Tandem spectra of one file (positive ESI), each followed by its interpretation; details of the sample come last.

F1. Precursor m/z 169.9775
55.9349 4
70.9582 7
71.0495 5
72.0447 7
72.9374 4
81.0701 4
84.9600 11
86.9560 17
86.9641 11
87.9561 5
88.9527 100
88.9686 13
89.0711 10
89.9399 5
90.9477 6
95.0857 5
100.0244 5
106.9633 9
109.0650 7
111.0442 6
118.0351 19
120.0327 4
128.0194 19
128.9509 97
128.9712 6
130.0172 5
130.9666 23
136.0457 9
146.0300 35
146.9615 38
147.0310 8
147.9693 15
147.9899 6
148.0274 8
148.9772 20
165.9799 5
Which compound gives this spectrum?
Likely iron adduct ion: FeC4H6N2O2+. Confidence 0.97. tR 8.4 min.

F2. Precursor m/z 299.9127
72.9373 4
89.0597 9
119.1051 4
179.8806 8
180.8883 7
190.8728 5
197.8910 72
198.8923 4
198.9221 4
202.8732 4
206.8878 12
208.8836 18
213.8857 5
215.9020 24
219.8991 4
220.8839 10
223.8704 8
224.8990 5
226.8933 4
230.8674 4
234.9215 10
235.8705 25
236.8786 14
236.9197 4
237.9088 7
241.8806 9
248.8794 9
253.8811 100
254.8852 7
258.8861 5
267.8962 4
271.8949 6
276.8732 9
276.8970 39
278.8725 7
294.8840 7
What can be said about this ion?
Reads as inorganic or metal-containing ion. Confidence 0.80. tR 8.4 min.

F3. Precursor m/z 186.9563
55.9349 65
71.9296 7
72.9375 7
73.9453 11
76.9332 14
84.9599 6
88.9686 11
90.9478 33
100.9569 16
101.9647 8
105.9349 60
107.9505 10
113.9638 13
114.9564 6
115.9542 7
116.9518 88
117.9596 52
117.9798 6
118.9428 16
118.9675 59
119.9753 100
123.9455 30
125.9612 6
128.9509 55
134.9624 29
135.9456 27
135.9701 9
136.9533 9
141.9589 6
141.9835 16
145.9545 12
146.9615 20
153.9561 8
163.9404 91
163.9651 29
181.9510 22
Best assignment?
Reads as inorganic or metal-containing ion. Confidence 0.80. tR 8.4 min.

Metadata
Sample origin: Mus musculus
Mass spectrometer: Q Exactive
Preparation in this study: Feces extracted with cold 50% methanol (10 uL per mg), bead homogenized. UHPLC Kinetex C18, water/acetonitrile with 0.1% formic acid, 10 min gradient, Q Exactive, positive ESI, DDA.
Material: serum
Method: C18 positive mode DDA Q Exactive
Data set: Maternal Infant Mouse Antibiotics
Keywords: antibiotics, milk
